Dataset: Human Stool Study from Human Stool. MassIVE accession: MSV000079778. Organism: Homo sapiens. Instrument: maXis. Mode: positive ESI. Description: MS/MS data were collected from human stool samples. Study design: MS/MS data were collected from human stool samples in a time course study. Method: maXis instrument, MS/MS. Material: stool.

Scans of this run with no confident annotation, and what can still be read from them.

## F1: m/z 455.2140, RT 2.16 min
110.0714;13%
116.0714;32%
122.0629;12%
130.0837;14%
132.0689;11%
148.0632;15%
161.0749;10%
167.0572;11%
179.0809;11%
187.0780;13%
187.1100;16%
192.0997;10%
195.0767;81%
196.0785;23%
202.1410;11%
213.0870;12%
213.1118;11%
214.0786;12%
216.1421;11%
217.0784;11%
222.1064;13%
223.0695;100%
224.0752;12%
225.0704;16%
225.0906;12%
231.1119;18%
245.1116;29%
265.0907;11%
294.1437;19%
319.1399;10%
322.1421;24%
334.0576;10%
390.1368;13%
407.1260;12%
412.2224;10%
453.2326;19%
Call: Fragments with one fitting formula: 116.0714 C5H10NO2+. Tentative formulas, best first: C20H31N4O8+, score 0.13. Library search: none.

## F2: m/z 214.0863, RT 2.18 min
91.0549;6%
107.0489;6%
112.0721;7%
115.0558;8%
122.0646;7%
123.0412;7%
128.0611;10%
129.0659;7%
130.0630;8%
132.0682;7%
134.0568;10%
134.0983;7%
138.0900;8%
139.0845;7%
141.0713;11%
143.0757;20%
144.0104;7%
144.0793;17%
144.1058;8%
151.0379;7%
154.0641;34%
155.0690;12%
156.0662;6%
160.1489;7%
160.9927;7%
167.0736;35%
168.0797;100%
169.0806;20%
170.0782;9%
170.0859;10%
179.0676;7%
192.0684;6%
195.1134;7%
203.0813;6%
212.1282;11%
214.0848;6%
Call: Likely formula C13H11NO2 ([M+H]+, ion C13H12NO2+). (p = 0.80).
Peak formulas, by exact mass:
214.0848: C13H12NO2+ precursor
168.0797: C12H10N+ loss of CH2O2
154.0641: C11H8N+ loss of C2H4O2
144.0793: C10H10N+ loss of C3H2O2
141.0713: C11H9+ loss of C2H3NO2
115.0558: C9H7+ loss of C4H5NO2
107.0489: C7H7O+
91.0549: C7H7+

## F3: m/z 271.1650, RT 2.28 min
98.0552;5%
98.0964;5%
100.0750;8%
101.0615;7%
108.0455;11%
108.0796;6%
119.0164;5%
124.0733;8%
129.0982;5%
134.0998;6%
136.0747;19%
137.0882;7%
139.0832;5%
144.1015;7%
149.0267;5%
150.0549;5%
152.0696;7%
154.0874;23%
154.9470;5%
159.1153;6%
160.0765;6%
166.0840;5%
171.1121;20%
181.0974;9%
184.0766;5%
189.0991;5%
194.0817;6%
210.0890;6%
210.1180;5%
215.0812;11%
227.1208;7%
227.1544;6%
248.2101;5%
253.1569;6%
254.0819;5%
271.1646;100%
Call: Precursor loses H2O to 253.1569. Tentative formulas, best first: C13H23N2O4+, score 0.81. Top candidate: [M+H]+ of C13H22N2O4. Assuming C13H23N2O4+: fragment formulas: 253.1569 C13H21N2O3+, 194.0817 C10H12NO3+, 181.0974 C9H13N2O2+, 171.1121 C8H15N2O2+, 160.0765 C10H10NO+, 159.1153 C12H15+, 154.0874 C8H12NO2+, 152.0696 C8H10NO2+, 144.1015 C7H14NO2+, 136.0747 C8H10NO+, 108.0796 C7H10N+, 108.0455 C6H6NO+, 101.0615 C5H9O2+, 100.0750 C5H10NO+, 98.0964 C6H12N+. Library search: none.

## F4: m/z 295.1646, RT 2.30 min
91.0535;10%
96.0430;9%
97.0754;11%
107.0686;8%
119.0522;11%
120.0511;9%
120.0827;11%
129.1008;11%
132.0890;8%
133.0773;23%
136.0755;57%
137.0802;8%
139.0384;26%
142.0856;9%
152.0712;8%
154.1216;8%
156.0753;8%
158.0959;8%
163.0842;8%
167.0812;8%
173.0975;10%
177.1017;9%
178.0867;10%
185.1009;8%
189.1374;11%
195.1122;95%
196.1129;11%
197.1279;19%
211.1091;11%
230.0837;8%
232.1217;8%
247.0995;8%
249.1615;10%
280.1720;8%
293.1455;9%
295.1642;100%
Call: Likely formula C15H22N2O4 ([M+H]+, ion C15H23N2O4+). (p = 0.82).
Peak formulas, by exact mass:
295.1642: C15H23N2O4+ precursor
249.1615: C14H21N2O2+ loss of CH2O2
211.1091: C10H15N2O3+ loss of C5H8O
197.1279: C10H17N2O2+ loss of C5H6O2
195.1122: C10H15N2O2+
189.1374: C12H17N2+
178.0867: C10H12NO2+
177.1017: C10H13N2O+
173.0975: C12H13O+
167.0812: C8H11N2O2+
158.0959: C11H12N+
154.1216: C9H16NO+
152.0712: C8H10NO2+
142.0856: C7H12NO2+
139.0384: C7H7O3+
136.0755: C8H10NO+
133.0773: C8H9N2+
129.1008: C6H13N2O+
120.0827: C8H10N+
107.0686: C4H11O3+
97.0754: C5H9N2+
96.0430: C5H6NO+
91.0535: C7H7+

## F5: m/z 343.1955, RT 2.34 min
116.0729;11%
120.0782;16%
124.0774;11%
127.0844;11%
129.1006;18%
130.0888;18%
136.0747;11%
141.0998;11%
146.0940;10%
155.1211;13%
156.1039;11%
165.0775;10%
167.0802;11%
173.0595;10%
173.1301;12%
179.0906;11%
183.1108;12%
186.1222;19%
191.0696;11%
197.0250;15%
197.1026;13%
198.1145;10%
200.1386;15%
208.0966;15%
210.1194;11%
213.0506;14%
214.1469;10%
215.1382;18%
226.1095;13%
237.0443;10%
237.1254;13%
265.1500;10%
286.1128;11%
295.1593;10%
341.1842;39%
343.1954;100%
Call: Precursor loses C6H6 to 265.1500. Fragments with one fitting formula: 156.1039 C8H14NO2+, 124.0774 C7H10NO+. No formula scored well. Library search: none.

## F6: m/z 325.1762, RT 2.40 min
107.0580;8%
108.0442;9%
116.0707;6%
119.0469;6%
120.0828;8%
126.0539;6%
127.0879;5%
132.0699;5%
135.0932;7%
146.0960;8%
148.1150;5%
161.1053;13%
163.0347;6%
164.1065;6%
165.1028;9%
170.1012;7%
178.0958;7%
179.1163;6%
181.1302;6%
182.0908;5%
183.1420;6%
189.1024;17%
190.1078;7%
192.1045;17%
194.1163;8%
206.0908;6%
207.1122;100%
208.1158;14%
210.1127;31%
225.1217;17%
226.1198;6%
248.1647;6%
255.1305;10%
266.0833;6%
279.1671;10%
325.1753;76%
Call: Best ion formula, uncertain: C16H25N2O5+. A better scan would help confirm this. (p = 0.77).
Peak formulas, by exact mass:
325.1753: C16H25N2O5+ precursor
248.1647: C15H22NO2+ loss of CH3NO3
225.1217: C11H17N2O3+
210.1127: C11H16NO3+
207.1122: C11H15N2O2+
194.1163: C11H16NO2+
189.1024: C11H13N2O+
179.1163: C10H15N2O+
165.1028: C9H13N2O+
164.1065: C10H14NO+
163.0347: C4H7N2O5+
146.0960: C10H12N+
135.0932: C8H11N2+
127.0879: C6H11N2O+
126.0539: C6H8NO2+
119.0469: C3H7N2O3+
116.0707: C5H10NO2+
108.0442: C6H6NO+

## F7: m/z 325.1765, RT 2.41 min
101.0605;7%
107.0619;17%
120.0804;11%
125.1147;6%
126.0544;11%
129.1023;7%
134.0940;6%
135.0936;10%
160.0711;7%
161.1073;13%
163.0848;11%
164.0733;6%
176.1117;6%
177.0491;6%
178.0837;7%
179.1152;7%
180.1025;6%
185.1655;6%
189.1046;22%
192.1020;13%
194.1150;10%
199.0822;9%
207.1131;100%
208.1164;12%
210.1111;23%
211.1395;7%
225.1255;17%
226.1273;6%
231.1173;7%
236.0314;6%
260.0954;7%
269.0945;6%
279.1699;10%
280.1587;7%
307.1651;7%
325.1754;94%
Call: Best ion formula, uncertain: C16H25N2O5+. A better scan would help confirm this. (p = 0.76).
Peak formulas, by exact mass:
325.1754: C16H25N2O5+ precursor
307.1651: C16H23N2O4+ loss of H2O
279.1699: C15H23N2O3+ loss of CH2O2
225.1255: C11H17N2O3+
210.1111: C11H16NO3+
207.1131: C11H15N2O2+
192.1020: C11H14NO2+
185.1655: C10H21N2O+
180.1025: C10H14NO2+
177.0491: C5H9N2O5+
161.1073: C10H13N2+
135.0936: C8H11N2+
129.1023: C6H13N2O+
126.0544: C6H8NO2+
120.0804: C8H10N+
107.0619: C6H7N2+
101.0605: C5H9O2+

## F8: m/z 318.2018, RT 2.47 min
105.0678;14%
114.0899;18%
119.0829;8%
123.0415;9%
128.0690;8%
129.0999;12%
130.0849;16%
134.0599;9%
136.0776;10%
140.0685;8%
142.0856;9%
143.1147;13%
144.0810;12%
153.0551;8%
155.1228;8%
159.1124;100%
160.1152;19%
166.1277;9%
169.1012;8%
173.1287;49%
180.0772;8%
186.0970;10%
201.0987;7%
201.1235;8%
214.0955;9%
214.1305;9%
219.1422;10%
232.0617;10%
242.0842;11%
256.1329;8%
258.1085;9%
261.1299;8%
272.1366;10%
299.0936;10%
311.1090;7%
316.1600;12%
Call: Best ion formula, uncertain: C14H28N3O5+. (p = 0.83).
Peak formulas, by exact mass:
201.1235: C9H17N2O3+
173.1287: C8H17N2O2+
169.1012: C13H13+
159.1124: C7H15N2O2+
153.0551: C8H9O3+
144.0810: C10H10N+
142.0856: C7H12NO2+
136.0776: C8H10NO+
134.0599: C8H8NO+
130.0849: C6H12NO2+
128.0690: C6H10NO2+
123.0415: C2H7N2O4+
119.0829: C4H11N2O2+
114.0899: C6H12NO+
105.0678: C3H9N2O2+

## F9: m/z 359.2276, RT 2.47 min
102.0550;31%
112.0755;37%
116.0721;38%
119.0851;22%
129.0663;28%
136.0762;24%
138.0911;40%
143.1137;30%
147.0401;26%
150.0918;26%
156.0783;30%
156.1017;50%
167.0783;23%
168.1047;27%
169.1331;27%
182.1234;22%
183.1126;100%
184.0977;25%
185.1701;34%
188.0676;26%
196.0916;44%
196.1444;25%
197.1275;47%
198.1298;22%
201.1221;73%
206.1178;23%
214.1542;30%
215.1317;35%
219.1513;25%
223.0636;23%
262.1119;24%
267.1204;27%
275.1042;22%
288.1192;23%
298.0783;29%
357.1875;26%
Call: Best ion formula, uncertain: C16H31N4O5+. This ion alone may not settle the call. (p = 0.78).
Peak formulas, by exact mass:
219.1513: C13H19N2O+
214.1542: C10H20N3O2+
201.1221: C9H17N2O3+
197.1275: C10H17N2O2+
196.1444: C10H18N3O+
196.0916: C5H14N3O5+
188.0676: C6H10N3O4+
184.0977: C9H14NO3+
183.1126: C9H15N2O2+
169.1331: C9H17N2O+
156.1017: C8H14NO2+
150.0918: C9H12NO+
147.0401: C4H7N2O4+
138.0911: C8H12NO+
136.0762: C8H10NO+
129.0663: C5H9N2O2+
119.0851: C9H11+
116.0721: C5H10NO2+
112.0755: C6H10NO+
102.0550: C4H8NO2+

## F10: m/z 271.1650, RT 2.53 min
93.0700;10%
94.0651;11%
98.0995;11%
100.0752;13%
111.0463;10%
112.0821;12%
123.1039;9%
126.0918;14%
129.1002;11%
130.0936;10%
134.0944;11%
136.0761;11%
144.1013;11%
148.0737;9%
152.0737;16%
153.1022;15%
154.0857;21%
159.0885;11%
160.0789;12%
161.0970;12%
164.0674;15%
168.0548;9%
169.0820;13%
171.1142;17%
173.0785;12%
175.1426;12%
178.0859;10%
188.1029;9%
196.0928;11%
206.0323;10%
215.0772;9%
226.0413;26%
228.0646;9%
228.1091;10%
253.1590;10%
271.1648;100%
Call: Likely formula C13H22N2O4 ([M+H]+, ion C13H23N2O4+). A better scan would help confirm this. (p = 0.73).
Peak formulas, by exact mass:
271.1648: C13H23N2O4+ precursor
178.0859: C10H12NO2+ loss of C3H11NO2
175.1426: C8H19N2O2+ loss of C5H4O2
171.1142: C8H15N2O2+
161.0970: C11H13O+
154.0857: C8H12NO2+
153.1022: C8H13N2O+
144.1013: C7H14NO2+
136.0761: C8H10NO+
126.0918: C7H12NO+
100.0752: C5H10NO+
94.0651: C6H8N+
93.0700: C7H9+

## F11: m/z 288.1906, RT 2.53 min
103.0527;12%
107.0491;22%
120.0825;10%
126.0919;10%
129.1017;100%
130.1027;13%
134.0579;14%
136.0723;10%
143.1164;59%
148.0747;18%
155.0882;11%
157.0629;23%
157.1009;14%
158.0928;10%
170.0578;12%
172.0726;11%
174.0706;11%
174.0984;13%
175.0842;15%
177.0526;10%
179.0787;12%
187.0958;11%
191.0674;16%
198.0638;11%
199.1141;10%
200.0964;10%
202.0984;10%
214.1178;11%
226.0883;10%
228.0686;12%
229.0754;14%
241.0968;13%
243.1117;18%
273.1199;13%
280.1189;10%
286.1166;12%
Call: Likely formula C13H25N3O4 ([M+H]+, ion C13H26N3O4+). A better scan would help confirm this. (p = 0.71).
Peak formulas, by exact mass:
214.1178: C9H16N3O3+ loss of C4H10O
187.0958: C9H15O4+
172.0726: C6H10N3O3+
158.0928: C6H12N3O2+
157.1009: C12H13+
148.0747: C9H10NO+
143.1164: C7H15N2O+
136.0723: C3H10N3O3+
129.1017: C6H13N2O+
126.0919: C7H12NO+
120.0825: C8H10N+
107.0491: C7H7O+
103.0527: C8H7+

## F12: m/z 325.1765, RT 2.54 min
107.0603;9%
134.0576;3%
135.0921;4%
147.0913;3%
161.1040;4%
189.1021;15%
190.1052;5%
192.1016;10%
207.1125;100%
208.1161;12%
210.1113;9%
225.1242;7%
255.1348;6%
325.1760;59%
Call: Best ion formula, uncertain: C16H25N2O5+. (p = 0.84).
Peak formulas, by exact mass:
325.1760: C16H25N2O5+ precursor
255.1348: C12H19N2O4+ loss of C4H6O
225.1242: C11H17N2O3+
210.1113: C11H16NO3+
207.1125: C11H15N2O2+
192.1016: C11H14NO2+
189.1021: C11H13N2O+
135.0921: C8H11N2+
107.0603: C6H7N2+

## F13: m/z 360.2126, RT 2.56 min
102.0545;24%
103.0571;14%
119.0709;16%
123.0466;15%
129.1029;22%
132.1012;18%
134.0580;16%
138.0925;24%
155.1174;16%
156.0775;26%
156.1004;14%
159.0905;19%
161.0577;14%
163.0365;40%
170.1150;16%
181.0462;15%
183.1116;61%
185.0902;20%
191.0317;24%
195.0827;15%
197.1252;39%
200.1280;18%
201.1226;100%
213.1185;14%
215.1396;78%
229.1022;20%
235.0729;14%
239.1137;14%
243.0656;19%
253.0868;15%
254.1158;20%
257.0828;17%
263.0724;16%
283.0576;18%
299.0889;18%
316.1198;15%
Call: Best ion formula, uncertain: C16H30N3O6+. (p = 0.57).
Peak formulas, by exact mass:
215.1396: C10H19N2O3+
201.1226: C9H17N2O3+
200.1280: C10H18NO3+
195.0827: C14H11O+
185.0902: C8H13N2O3+
183.1116: C9H15N2O2+
181.0462: C4H9N2O6+
163.0365: C4H7N2O5+
159.0905: C10H11N2+
156.1004: C8H14NO2+
156.0775: C6H10N3O2+
155.1174: C8H15N2O+
138.0925: C8H12NO+
132.1012: C6H14NO2+
129.1029: C6H13N2O+
119.0709: C5H11O3+
102.0545: C4H8NO2+

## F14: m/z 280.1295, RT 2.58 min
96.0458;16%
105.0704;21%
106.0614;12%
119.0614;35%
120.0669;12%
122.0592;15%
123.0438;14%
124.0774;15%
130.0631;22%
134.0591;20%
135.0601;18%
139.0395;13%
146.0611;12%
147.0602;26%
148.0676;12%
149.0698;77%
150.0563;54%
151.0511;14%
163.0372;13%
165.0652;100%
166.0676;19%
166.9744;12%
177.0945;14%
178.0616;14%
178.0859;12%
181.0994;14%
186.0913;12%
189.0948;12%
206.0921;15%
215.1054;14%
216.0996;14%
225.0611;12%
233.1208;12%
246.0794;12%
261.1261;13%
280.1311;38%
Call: Best ion formula, uncertain: C13H18N3O4+. A better scan would help confirm this. (p = 0.90).
Chance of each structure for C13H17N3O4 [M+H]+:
Cc1ncc(CO)c(C=NN2CCCC2C(=O)O)c1O (in silico) 0.10
something else 0.90
Peak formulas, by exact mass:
280.1311: C13H18N3O4+ precursor
206.0921: C10H12N3O2+ loss of C3H6O2
186.0913: C12H12NO+ loss of CH6N2O3
178.0859: C10H12NO2+
178.0616: C8H8N3O2+
165.0652: C8H9N2O2+
151.0511: C7H7N2O2+
150.0563: C8H8NO2+
149.0698: C8H9N2O+
146.0611: C9H8NO+
139.0395: C7H7O3+
134.0591: C8H8NO+
124.0774: C7H10NO+
123.0438: C7H7O2+
122.0592: C7H8NO+
119.0614: C7H7N2+
105.0704: C8H9+
96.0458: C5H6NO+

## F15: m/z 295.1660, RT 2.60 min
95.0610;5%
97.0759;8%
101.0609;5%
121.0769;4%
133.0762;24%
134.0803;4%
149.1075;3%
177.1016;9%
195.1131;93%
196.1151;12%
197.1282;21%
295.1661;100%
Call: Best ion formula, uncertain: C15H23N2O4+. (p = 0.61).
Peak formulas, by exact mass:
295.1661: C15H23N2O4+ precursor
197.1282: C10H17N2O2+ loss of C5H6O2
195.1131: C10H15N2O2+
177.1016: C10H13N2O+
133.0762: C8H9N2+
121.0769: C7H9N2+
101.0609: C5H9O2+
97.0759: C5H9N2+
95.0610: C5H7N2+

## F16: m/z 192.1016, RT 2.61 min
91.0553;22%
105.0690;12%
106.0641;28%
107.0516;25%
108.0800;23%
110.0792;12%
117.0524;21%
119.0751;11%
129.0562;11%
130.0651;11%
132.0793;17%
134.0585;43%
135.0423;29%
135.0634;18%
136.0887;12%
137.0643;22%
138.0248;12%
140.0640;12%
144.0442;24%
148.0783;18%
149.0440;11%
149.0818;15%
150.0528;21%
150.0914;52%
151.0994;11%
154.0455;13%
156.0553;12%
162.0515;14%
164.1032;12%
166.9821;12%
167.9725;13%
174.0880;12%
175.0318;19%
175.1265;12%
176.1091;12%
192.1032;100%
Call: Best ion formula, uncertain: C11H14NO2+.
